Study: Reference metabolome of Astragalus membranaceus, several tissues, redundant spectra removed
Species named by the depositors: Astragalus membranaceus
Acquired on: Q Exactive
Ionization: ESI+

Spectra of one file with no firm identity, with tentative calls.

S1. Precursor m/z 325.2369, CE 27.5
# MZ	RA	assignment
67.0552	35	C5H7+
71.0864	41	C5H11+
95.0863	25	C7H11+
99.0812	24	C6H11O+
107.0860	26	C8H11+
151.1124	24	C10H15O+ loss of C9H18O3
275.2008	24	C18H27O2+ loss of CH6O2
293.2113	100	C18H29O3+ loss of CH4O
307.2257	24
325.2371	59	precursor
A weak lead: FA 18:3;O2 methyl ester, C19H32O4, [M+H]+. (p = 0.62)

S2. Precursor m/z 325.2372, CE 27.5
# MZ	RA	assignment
67.0550	6	C5H7+
71.0863	9	C5H11+
81.0705	6	C6H9+
97.1017	7	C7H13+
99.0809	7	C6H11O+
107.0860	6	C8H11+
125.0965	7	C8H13O+
275.2006	6	C18H27O2+ loss of CH6O2
293.2110	100	C18H29O3+ loss of CH4O
307.2272	8	C19H31O3+ loss of H2O
A weak lead: FA 18:3;O2 methyl ester, C19H32O4, [M+H]+. (p = 0.67)

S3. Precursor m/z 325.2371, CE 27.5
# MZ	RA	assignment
55.0188	72	C3H3O+
62.0610	53
67.0551	70	C5H7+
81.0706	73	C6H9+
93.0705	46	C7H9+
95.0861	73	C7H11+
125.0962	100	C8H13O+
275.2007	64	C18H27O2+ loss of CH6O2
293.2108	46	C18H29O3+ loss of CH4O
307.2264	51	C19H31O3+ loss of H2O
Likely formula C19H32O4 ([M+H]+, ion C19H33O4+). (p = 0.82)

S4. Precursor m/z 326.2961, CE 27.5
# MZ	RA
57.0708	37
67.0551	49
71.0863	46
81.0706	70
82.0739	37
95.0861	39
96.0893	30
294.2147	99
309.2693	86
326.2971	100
Losses from the precursor: NH3 to 309.2693. Low-mass fragments fit 95.0861 C7H11+, 81.0706 C6H9+.

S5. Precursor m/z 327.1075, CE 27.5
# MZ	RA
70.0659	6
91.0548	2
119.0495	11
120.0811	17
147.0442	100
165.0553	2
Losses from the precursor: C6H12O6 to 147.0442. Low-mass fragments fit 120.0811 C8H10N+. Often a marker: 120.0811 (phenylalanine immonium); isomers are possible. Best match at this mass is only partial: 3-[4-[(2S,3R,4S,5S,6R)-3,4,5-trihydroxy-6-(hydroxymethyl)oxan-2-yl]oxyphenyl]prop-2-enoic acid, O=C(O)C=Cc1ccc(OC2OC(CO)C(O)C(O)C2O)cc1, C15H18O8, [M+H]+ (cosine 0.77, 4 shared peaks).

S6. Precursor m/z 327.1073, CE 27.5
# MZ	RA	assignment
70.0660	2
91.0549	3
119.0494	11	C8H7O+
137.0601	3
147.0441	100	C9H7O2+ loss of C6H12O6
Likely Coumaroyl Hexoside, O=C(C=Cc1ccc(O)cc1)OC1OC(CO)C(O)C(O)C1O or a close isomer (C15H18O8, [M+H]+). (p = 0.78).
Chance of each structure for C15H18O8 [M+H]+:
- Coumaroyl Hexoside, O=C(C=Cc1ccc(O)cc1)OC1OC(CO)C(O)C(O)C1O: 0.32
- O=C(O)C=Cc1ccc(OC2OC(CO)C(O)C(O)C2O)cc1: 0.07
- O=C(C=Cc1ccccc1O)OC1OC(CO)C(O)C(O)C1O: 0.04
- O=C(C=Cc1ccc(O)cc1)OCC1OC(O)C(O)C(O)C1O: 0.03
- O=c1ccc2c(o1)CC(OC1OC(CO)C(O)C(O)C1O)C=C2: 0.03
- something else: 0.51

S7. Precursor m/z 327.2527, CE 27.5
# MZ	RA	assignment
67.0551	78	C5H7+
81.0706	60	C6H9+
93.0705	48	C7H9+
95.0860	44	C7H11+
97.1016	36	C7H13+
109.1015	100	C8H13+
173.1175	52	C9H17O3+ loss of C10H18O
277.2161	79	C18H29O2+ loss of CH6O2
295.2270	59	C18H31O3+ loss of CH4O
309.2422	56	C19H33O3+ loss of H2O
Likely formula C19H34O4 ([M+H]+, ion C19H35O4+). (p = 0.89)

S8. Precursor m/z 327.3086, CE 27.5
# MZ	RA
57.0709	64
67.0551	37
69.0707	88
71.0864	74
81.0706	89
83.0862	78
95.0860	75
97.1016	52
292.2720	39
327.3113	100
Losses from the precursor: H2O + NH3 to 292.2720. Low-mass fragments fit 97.1016 C7H13+, 95.0860 C7H11+, 83.0862 C6H11+, 81.0706 C6H9+.

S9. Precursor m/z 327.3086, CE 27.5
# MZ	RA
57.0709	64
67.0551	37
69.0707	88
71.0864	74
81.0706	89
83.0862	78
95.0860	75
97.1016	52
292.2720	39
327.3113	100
Losses from the precursor: H2O + NH3 to 292.2720. Low-mass fragments fit 97.1016 C7H13+, 95.0860 C7H11+, 83.0862 C6H11+, 81.0706 C6H9+.

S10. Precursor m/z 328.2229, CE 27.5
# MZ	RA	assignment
70.0660	23	C4H8N+
72.0816	57	C4H10N+
86.0971	69	C5H12N+
89.0602	4
116.0710	100	C5H10NO2+
185.1649	29	C10H21N2O+ loss of C6H9NO3
213.1599	29	C11H21N2O2+ loss of C5H9NO2
229.1552	2
265.0861	2
328.2272	4	precursor
[M+H]+ of C16H29N3O4; a weak lead is Leu-Val-Pro, CC(C)CC(N)C(=O)NC(C(=O)N1CCCC1C(=O)O)C(C)C or something close to it. (p = 0.52).
Chance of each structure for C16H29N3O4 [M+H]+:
- Ile-Val-Pro, CCC(C)C(N)C(=O)NC(C(=O)N1CCCC1C(=O)O)C(C)C: 0.10
- Val-Ile-Pro, CCC(C)C(NC(=O)C(N)C(C)C)C(=O)N1CCCC1C(=O)O: 0.08
- Leu-Val-Pro, CC(C)CC(N)C(=O)NC(C(=O)N1CCCC1C(=O)O)C(C)C: 0.06
- Val-Leu-Pro, CC(C)CC(NC(=O)C(N)C(C)C)C(=O)N1CCCC1C(=O)O: 0.04
- something else: 0.72

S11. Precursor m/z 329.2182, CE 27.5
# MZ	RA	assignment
74.0609	8	C3H8NO+
96.0562	30	C4H6N3+
116.0824	8	C4H10N3O+
122.0714	9	C6H8N3+
178.1342	7	C10H16N3+ loss of C5H13NO4
180.1496	8	C10H18N3+ loss of C5H11NO4
196.1447	100	C10H18N3O+ loss of C5H11NO3
228.1713	9	C11H22N3O2+ loss of C4H7NO2
297.1922	62	C14H25N4O3+ loss of CH4O
329.2180	100	precursor
Likely formula C15H28N4O4 ([M+H]+, ion C15H29N4O4+). (p = 0.87)

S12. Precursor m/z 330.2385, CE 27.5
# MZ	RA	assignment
55.0552	3
72.0816	100	C4H10N+
86.0972	5	C5H12N+
171.1492	27	C9H19N2O+ loss of C7H13NO3
199.1442	27	C10H19N2O2+ loss of C6H13NO2
231.1704	3
330.2380	3	precursor
Likely formula C16H31N3O4 ([M+H]+, ion C16H32N3O4+). (p = 0.99).
Chance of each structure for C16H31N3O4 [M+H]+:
- Val-Val-Leu, CC(C)CC(NC(=O)C(NC(=O)C(N)C(C)C)C(C)C)C(=O)O: 0.29
- Val-Val-Ile, CCC(C)C(NC(=O)C(NC(=O)C(N)C(C)C)C(C)C)C(=O)O: 0.18
- something else: 0.53

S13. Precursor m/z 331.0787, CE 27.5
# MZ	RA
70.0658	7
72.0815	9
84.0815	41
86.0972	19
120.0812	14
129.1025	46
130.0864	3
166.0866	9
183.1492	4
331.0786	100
Low-mass fragments fit 166.0866 C9H12NO2+, 130.0864 C6H12NO2+, 129.1025 C6H13N2O+, 120.0812 C8H10N+, 86.0972 C5H12N+, 84.0815 C5H10N+. Often a marker: 120.0812 (phenylalanine immonium), 86.0972 (leucine or isoleucine immonium), 84.0815 (lysine or pipecolate immonium); isomers are possible. Formula candidates: C13H19N2O4S2+ (73% of fragment height).

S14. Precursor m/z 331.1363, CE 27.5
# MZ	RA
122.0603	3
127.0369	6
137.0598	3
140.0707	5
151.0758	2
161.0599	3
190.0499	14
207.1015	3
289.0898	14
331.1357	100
Losses from the precursor: C3H6 to 289.0898. Low-mass fragments fit 151.0758 C9H11O2+, 140.0707 C7H10NO2+, 122.0603 C7H8NO+.

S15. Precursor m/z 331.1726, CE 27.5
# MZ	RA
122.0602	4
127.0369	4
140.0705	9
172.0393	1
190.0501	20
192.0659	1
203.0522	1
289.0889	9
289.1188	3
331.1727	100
Low-mass fragments fit 140.0705 C7H10NO2+, 122.0602 C7H8NO+.

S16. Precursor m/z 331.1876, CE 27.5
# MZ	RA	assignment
67.0549	1	C5H7+
71.0498	1	C4H7O+
79.0551	1	C6H7+
81.0707	1	C6H9+
95.0863	1	C7H11+
131.0856	1	C10H11+
139.1119	1	C9H15O+ loss of C9H13NaO3
145.1013	3	C11H13+ loss of C7H15NaO4
159.1171	2	C12H15+ loss of C6H13NaO4
331.1879	100	precursor
Likely formula C18H28O4 ([M+Na]+, ion C18H28NaO4+). (p = 0.82)

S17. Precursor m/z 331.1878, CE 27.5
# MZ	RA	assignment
67.0549	2	C5H7+
81.0705	6	C6H9+
93.0702	2	C7H9+
95.0860	6	C7H11+
107.0859	3	C8H11+
145.1012	5	C11H13+ loss of C7H15NaO4
159.1174	4	C12H15+ loss of C6H13NaO4
186.1489	2
295.2262	7
331.1877	100	precursor
Likely formula C18H28O4 ([M+Na]+, ion C18H28NaO4+). (p = 0.76)

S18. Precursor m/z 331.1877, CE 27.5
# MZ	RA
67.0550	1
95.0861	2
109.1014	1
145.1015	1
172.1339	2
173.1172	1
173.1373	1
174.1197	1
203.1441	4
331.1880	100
Low-mass fragments fit 173.1172 C9H17O3+, 172.1339 C9H18NO2+, 145.1015 C11H13+, 109.1014 C8H13+, 95.0861 C7H11+.

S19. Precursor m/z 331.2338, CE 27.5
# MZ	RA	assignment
69.0456	12	C3H5N2+
71.0500	8	C4H7O+
74.0609	7	C3H8NO+
96.0561	19	C4H6N3+
116.0821	11	C4H10N3O+
130.1227	12	C7H16NO+
198.1603	61	C10H20N3O+ loss of C5H11NO3
230.1866	9	C11H24N3O2+ loss of C4H7NO2
299.2076	31	C14H27N4O3+ loss of CH4O
331.2344	100	precursor
Likely formula C15H30N4O4 ([M+H]+, ion C15H31N4O4+). (p = 0.79)

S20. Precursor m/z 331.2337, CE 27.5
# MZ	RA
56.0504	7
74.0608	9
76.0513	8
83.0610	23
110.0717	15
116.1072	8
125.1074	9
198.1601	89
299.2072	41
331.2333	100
Losses from the precursor: CH4O to 299.2072. Formula candidates: C15H31N4O4+ (84% of fragment height). Top candidate: [M+H]+ of C15H30N4O4. Assuming C15H31N4O4+: peaks explained: 299.2072 C14H27N4O3+, 198.1601 C10H20N3O+, 125.1074 C7H13N2+, 116.1072 C6H14NO+, 110.0717 C5H8N3+, 83.0610 C4H7N2+, 74.0608 C3H8NO+, 56.0504 C3H6N+.

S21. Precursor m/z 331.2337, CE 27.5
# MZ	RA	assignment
69.0456	21	C3H5N2+
71.0500	8	C4H7O+
74.0608	9	C3H8NO+
96.0561	28	C4H6N3+
116.0821	9	C4H10N3O+
130.1227	18	C7H16NO+
180.1494	9	C10H18N3+ loss of C5H13NO4
198.1602	89	C10H20N3O+ loss of C5H11NO3
299.2075	61	C14H27N4O3+ loss of CH4O
331.2339	100	precursor
Likely formula C15H30N4O4 ([M+H]+, ion C15H31N4O4+). (p = 0.79)

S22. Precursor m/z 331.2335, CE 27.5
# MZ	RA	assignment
69.0456	14	C3H5N2+
74.0608	9	C3H8NO+
83.0610	10	C4H7N2+
96.0561	25	C4H6N3+
116.0820	9	C4H10N3O+
130.1227	14	C7H16NO+
198.1601	97	C10H20N3O+ loss of C5H11NO3
230.1867	8	C11H24N3O2+ loss of C4H7NO2
299.2076	73	C14H27N4O3+ loss of CH4O
331.2336	100	precursor
Likely formula C15H30N4O4 ([M+H]+, ion C15H31N4O4+). (p = 0.79)

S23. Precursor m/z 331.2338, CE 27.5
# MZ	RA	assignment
69.0456	9	C3H5N2+
96.0562	19	C4H6N3+
116.0822	7	C4H10N3O+
130.1230	7	C7H16NO+
198.1600	44	C10H20N3O+ loss of C5H11NO3
212.1758	9	C11H22N3O+ loss of C4H9NO3
230.1866	13	C11H24N3O2+ loss of C4H7NO2
299.2083	26	C14H27N4O3+ loss of CH4O
313.2248	8	C15H29N4O3+ loss of H2O
331.2344	100	precursor
Likely formula C15H30N4O4 ([M+H]+, ion C15H31N4O4+). (p = 0.77)

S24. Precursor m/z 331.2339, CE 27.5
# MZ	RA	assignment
56.0504	4	C3H6N+
84.0815	100	C5H10N+
86.0971	20	C5H12N+
101.1078	7	C5H13N2+
129.1024	76	C6H13N2O+
130.0499	5	C5H8NO3+
147.0765	5	C5H11N2O3+ loss of C10H20N2O
197.1649	9	C11H21N2O+ loss of C4H10N2O3
242.1865	5	C12H24N3O2+ loss of C3H7NO2
331.2339	58	precursor
[M+H]+ of C15H30N4O4; a weak lead is Lys-Ala-Leu, CC(C)CC(NC(=O)C(C)NC(=O)C(N)CCCCN)C(=O)O or something close to it. Likely class: Polypeptides. (p = 0.52).
Chance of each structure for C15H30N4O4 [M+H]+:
- Lys-Ala-Ile, CCC(C)C(NC(=O)C(C)NC(=O)C(N)CCCCN)C(=O)O: 0.30
- Lys-Ala-Leu, CC(C)CC(NC(=O)C(C)NC(=O)C(N)CCCCN)C(=O)O: 0.12
- Lys-Ile-Ala, CCC(C)C(NC(=O)C(N)CCCCN)C(=O)NC(C)C(=O)O: 0.05
- something else: 0.53

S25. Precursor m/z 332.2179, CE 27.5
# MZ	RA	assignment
85.0291	31	C4H5O2+
86.0971	100	C5H12N+
102.0555	17	C4H8NO2+
107.0497	13	C7H7O+
145.0497	9	C6H9O4+ loss of C9H21N3O
167.0703	18	C9H11O3+ loss of C6H19N3O2
173.0923	10	C7H13N2O3+ loss of C8H17NO2
199.1807	13	C11H23N2O+ loss of C4H7NO4
201.0874	13	C8H13N2O4+ loss of C7H17NO
227.1753	20	C12H23N2O2+ loss of C3H7NO3
Likely formula C15H29N3O5 ([M+H]+, ion C15H30N3O5+). (p = 0.99).
Chance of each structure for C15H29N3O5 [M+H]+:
- Ile-Leu-Ser, CCC(C)C(N)C(=O)NC(CC(C)C)C(=O)NC(CO)C(=O)O: 0.06
- Ile-Ile-Ser, CCC(C)C(N)C(=O)NC(C(=O)NC(CO)C(=O)O)C(C)CC: 0.06
- Leu-Leu-Ser, CC(C)CC(N)C(=O)NC(CC(C)C)C(=O)NC(CO)C(=O)O: 0.06
- Ile-Ser-Ile, CCC(C)C(N)C(=O)NC(CO)C(=O)NC(C(=O)O)C(C)CC: 0.04
- something else: 0.78

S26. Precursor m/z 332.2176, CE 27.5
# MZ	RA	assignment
60.0453	15	C2H6NO+
86.0971	79	C5H12N+
87.0560	12	C3H7N2O+
105.0662	4
128.1072	14	C7H14NO+
132.1021	5	C6H14NO2+
173.1286	100	C8H17N2O2+ loss of C7H13NO3
194.1178	19
201.1234	42	C9H17N2O3+ loss of C6H13NO2
332.2201	8	precursor
[M+H]+ of C15H29N3O5; a weak lead is Ser-Ile-Leu, CCC(C)C(NC(=O)C(N)CO)C(=O)NC(CC(C)C)C(=O)O or something close to it. Likely class: Carboxylic acids and derivatives. (p = 0.51).
Chance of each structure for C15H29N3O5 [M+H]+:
- Ser-Ile-Ile, CCC(C)C(NC(=O)C(NC(=O)C(N)CO)C(C)CC)C(=O)O: 0.16
- Ser-Ile-Leu, CCC(C)C(NC(=O)C(N)CO)C(=O)NC(CC(C)C)C(=O)O: 0.10
- Ser-Leu-Leu, CC(C)CC(NC(=O)C(CC(C)C)NC(=O)C(N)CO)C(=O)O: 0.04
- Ser-Leu-Ile, CCC(C)C(NC(=O)C(CC(C)C)NC(=O)C(N)CO)C(=O)O: 0.04
- something else: 0.66

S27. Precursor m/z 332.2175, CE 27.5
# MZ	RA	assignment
60.0565	9
72.0816	42	C4H10N+
74.0608	24	C3H8NO+
86.0971	16	C5H12N+
101.0714	30	C4H9N2O+
128.1071	16	C7H14NO+
129.1023	9	C6H13N2O+
173.1285	100	C8H17N2O2+ loss of C7H13NO3
201.1233	49	C9H17N2O3+ loss of C6H13NO2
214.1016	10
Likely formula C15H29N3O5 ([M+H]+, ion C15H30N3O5+). (p = 0.95).
Chance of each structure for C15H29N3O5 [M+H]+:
- Thr-Val-Leu, CC(C)CC(NC(=O)C(NC(=O)C(N)C(C)O)C(C)C)C(=O)O: 0.21
- Thr-Val-Ile, CCC(C)C(NC(=O)C(NC(=O)C(N)C(C)O)C(C)C)C(=O)O: 0.09
- something else: 0.70

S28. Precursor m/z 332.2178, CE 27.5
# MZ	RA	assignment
72.0816	100	C4H10N+
74.0608	58	C3H8NO+
86.0971	28	C5H12N+
128.1071	25	C7H14NO+
132.1021	20	C6H14NO2+
173.1285	31	C8H17N2O2+ loss of C7H13NO3
187.1442	13	C9H19N2O2+ loss of C6H11NO3
201.1234	58	C9H17N2O3+ loss of C6H13NO2
233.1497	28	C10H21N2O4+ loss of C5H9NO
332.2192	16	precursor
Likely formula C15H29N3O5 ([M+H]+, ion C15H30N3O5+). (p = 0.97).
Chance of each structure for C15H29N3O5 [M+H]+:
- Leu-Thr-Val, CC(C)CC(N)C(=O)NC(C(=O)NC(C(=O)O)C(C)C)C(C)O: 0.07
- Val-Thr-Leu, CC(C)CC(NC(=O)C(NC(=O)C(N)C(C)C)C(C)O)C(=O)O: 0.07
- something else: 0.86

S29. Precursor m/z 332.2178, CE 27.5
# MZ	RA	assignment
60.0453	14	C2H6NO+
86.0971	82	C5H12N+
87.0560	17	C3H7N2O+
128.1071	7	C7H14NO+
132.1020	5	C6H14NO2+
173.1286	100	C8H17N2O2+ loss of C7H13NO3
177.0222	4
195.0328	3
201.1234	45	C9H17N2O3+ loss of C6H13NO2
332.2185	5	precursor
[M+H]+ of C15H29N3O5; a weak lead is Ser-Ile-Leu, CCC(C)C(NC(=O)C(N)CO)C(=O)NC(CC(C)C)C(=O)O or something close to it. (p = 0.51).
Chance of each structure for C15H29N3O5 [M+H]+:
- Ser-Ile-Ile, CCC(C)C(NC(=O)C(NC(=O)C(N)CO)C(C)CC)C(=O)O: 0.16
- Ser-Ile-Leu, CCC(C)C(NC(=O)C(N)CO)C(=O)NC(CC(C)C)C(=O)O: 0.10
- Ser-Leu-Leu, CC(C)CC(NC(=O)C(CC(C)C)NC(=O)C(N)CO)C(=O)O: 0.04
- Ser-Leu-Ile, CCC(C)C(NC(=O)C(CC(C)C)NC(=O)C(N)CO)C(=O)O: 0.04
- something else: 0.66

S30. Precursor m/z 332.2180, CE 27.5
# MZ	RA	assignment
56.0504	4	C3H6N+
72.0816	38	C4H10N+
74.0608	19	C3H8NO+
86.0971	10	C5H12N+
101.0715	24	C4H9N2O+
128.1071	17	C7H14NO+
129.1024	10	C6H13N2O+
173.1285	100	C8H17N2O2+ loss of C7H13NO3
201.1234	50	C9H17N2O3+ loss of C6H13NO2
332.2182	6	precursor
Likely formula C15H29N3O5 ([M+H]+, ion C15H30N3O5+). (p = 0.97).
Chance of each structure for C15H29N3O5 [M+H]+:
- Thr-Val-Leu, CC(C)CC(NC(=O)C(NC(=O)C(N)C(C)O)C(C)C)C(=O)O: 0.20
- Thr-Val-Ile, CCC(C)C(NC(=O)C(NC(=O)C(N)C(C)O)C(C)C)C(=O)O: 0.14
- something else: 0.66

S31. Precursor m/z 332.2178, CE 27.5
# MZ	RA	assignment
60.0453	16	C2H6NO+
69.0707	3
86.0971	83	C5H12N+
87.0559	13	C3H7N2O+
105.0663	5	C3H9N2O2+
128.1072	15	C7H14NO+
132.1021	5	C6H14NO2+
173.1285	100	C8H17N2O2+ loss of C7H13NO3
201.1234	44	C9H17N2O3+ loss of C6H13NO2
332.2151	4	precursor
[M+H]+ of C15H29N3O5; a weak lead is Ser-Ile-Leu, CCC(C)C(NC(=O)C(N)CO)C(=O)NC(CC(C)C)C(=O)O or something close to it. Likely class: Carboxylic acids and derivatives. (p = 0.51).
Chance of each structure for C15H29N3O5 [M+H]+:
- Ser-Ile-Ile, CCC(C)C(NC(=O)C(NC(=O)C(N)CO)C(C)CC)C(=O)O: 0.16
- Ser-Ile-Leu, CCC(C)C(NC(=O)C(N)CO)C(=O)NC(CC(C)C)C(=O)O: 0.10
- Ser-Leu-Leu, CC(C)CC(NC(=O)C(CC(C)C)NC(=O)C(N)CO)C(=O)O: 0.04
- Ser-Leu-Ile, CCC(C)C(NC(=O)C(CC(C)C)NC(=O)C(N)CO)C(=O)O: 0.04
- something else: 0.66

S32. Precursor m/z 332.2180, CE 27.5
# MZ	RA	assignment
60.0453	16	C2H6NO+
86.0971	81	C5H12N+
87.0559	14	C3H7N2O+
105.0664	4	C3H9N2O2+
128.1072	15	C7H14NO+
132.1021	6	C6H14NO2+
173.1285	100	C8H17N2O2+ loss of C7H13NO3
201.1234	39	C9H17N2O3+ loss of C6H13NO2
314.1964	4
332.2145	4
[M+H]+ of C15H29N3O5; a weak lead is Ser-Ile-Leu, CCC(C)C(NC(=O)C(N)CO)C(=O)NC(CC(C)C)C(=O)O or something close to it. (p = 0.51).
Chance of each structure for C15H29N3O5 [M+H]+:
- Ser-Ile-Ile, CCC(C)C(NC(=O)C(NC(=O)C(N)CO)C(C)CC)C(=O)O: 0.16
- Ser-Ile-Leu, CCC(C)C(NC(=O)C(N)CO)C(=O)NC(CC(C)C)C(=O)O: 0.10
- Ser-Leu-Leu, CC(C)CC(NC(=O)C(CC(C)C)NC(=O)C(N)CO)C(=O)O: 0.04
- Ser-Leu-Ile, CCC(C)C(NC(=O)C(CC(C)C)NC(=O)C(N)CO)C(=O)O: 0.04
- something else: 0.66

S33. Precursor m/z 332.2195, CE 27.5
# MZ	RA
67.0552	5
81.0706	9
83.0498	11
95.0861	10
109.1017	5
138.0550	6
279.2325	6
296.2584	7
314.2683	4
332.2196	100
Low-mass fragments fit 138.0550 C7H8NO2+, 109.1017 C8H13+, 95.0861 C7H11+, 83.0498 C5H7O+.

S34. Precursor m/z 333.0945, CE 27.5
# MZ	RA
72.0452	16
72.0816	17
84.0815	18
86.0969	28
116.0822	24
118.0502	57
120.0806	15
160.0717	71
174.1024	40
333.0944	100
Low-mass fragments fit 174.1024 C10H12N3+, 120.0806 C8H10N+, 118.0502 C4H8NO3+, 116.0822 C4H10N3O+, 86.0969 C5H12N+, 84.0815 C5H10N+. Often a marker: 120.0806 (phenylalanine immonium), 86.0969 (leucine or isoleucine immonium), 84.0815 (lysine or pipecolate immonium); isomers are possible. Formula candidates: C13H13N6O5+ (72% of fragment height).
